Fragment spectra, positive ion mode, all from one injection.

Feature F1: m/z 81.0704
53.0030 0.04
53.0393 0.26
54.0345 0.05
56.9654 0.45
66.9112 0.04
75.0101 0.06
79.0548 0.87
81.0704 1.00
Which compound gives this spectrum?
Mass differences fit C2H4 to 53.0393. Low-mass fragments fit 79.0548 C6H7+. Formula: undetermined. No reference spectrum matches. Elutes at 99 s.

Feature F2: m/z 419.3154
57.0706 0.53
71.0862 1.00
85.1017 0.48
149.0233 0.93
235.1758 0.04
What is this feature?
Low-mass fragments fit 149.0233 C8H5O3+, 85.1017 C6H13+, 71.0862 C5H11+. Formula: undetermined. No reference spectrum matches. Elutes at 109 s.

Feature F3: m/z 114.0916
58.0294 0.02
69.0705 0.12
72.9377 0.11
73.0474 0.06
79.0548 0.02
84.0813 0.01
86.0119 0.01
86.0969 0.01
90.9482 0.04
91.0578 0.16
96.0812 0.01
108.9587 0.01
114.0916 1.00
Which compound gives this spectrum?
C6H12NO+; most likely C6H11NO as [M+H]+. No structure assigned. Elutes at 109 s.

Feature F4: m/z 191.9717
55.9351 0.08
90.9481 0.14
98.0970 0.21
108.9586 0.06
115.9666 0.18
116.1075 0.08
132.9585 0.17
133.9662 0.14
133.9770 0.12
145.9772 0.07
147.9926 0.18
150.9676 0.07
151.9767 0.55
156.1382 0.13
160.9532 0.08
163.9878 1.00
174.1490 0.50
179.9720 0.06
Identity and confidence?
Likely inorganic or metal-containing ion. Elutes at 92 s.

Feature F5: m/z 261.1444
84.0449 0.43 C4H6NO+ loss of C7H15NO4
86.0969 1.00 C5H12N+ loss of C6H9NO5
130.0500 0.15 C5H8NO3+ loss of C6H13NO2
132.1020 0.38 C6H14NO2+ loss of C5H7NO3
198.1124 0.15 C10H16NO3+ loss of CH5NO2
244.1178 0.08 C11H18NO5+ loss of NH3
Which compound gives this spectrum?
Tentatively 2-[[(4S)-4-amino-4-carboxybutanoyl]amino]hexanoic acid, CCCCC(NC(=O)CCC(N)C(=O)O)C(=O)O or a related isomer (C11H20N2O5, [M+H]+). Class: Carboxylic acids and derivatives. Elutes at 96 s.
Chance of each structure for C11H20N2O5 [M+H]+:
  gamma-Glutamylleucine, CC(C)CC(NC(=O)CCC(N)C(=O)O)C(=O)O, p=30%
  gamma-Glu-Ile, CCC(C)C(NC(=O)CCC(N)C(=O)O)C(=O)O, p=15%
  2-[[(4S)-4-amino-4-carboxybutanoyl]amino]hexanoic acid, CCCCC(NC(=O)CCC(N)C(=O)O)C(=O)O, p=8%
  other, p=47%

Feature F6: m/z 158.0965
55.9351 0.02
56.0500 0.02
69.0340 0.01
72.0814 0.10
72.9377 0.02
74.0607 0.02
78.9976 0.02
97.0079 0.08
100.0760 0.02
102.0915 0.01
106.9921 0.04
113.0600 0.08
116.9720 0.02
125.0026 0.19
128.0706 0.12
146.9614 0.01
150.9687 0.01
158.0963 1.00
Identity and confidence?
Low-mass fragments fit 56.0500 C3H6N+. Formula: undetermined. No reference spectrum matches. Elutes at 96 s.

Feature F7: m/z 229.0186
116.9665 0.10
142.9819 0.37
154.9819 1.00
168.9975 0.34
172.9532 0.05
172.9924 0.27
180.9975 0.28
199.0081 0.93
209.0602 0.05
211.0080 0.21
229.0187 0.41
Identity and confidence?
Mass differences fit H2O to 211.0080, CH2O to 199.0081, C2H4O2 to 168.9975. Formula: undetermined. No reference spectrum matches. Elutes at 106 s.

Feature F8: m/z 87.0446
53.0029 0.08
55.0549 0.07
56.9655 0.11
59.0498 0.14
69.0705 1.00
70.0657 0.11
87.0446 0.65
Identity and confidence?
Mass differences fit CO to 59.0498. Formula: undetermined. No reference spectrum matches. Elutes at 109 s.

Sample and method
Organism: Synechococcus elongatus
Instrument: Q Exactive HF
Preparation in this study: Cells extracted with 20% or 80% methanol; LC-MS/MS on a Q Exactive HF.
Extract: 80% methanol
Strain: PCC 7942
Genotype: wild type
Project: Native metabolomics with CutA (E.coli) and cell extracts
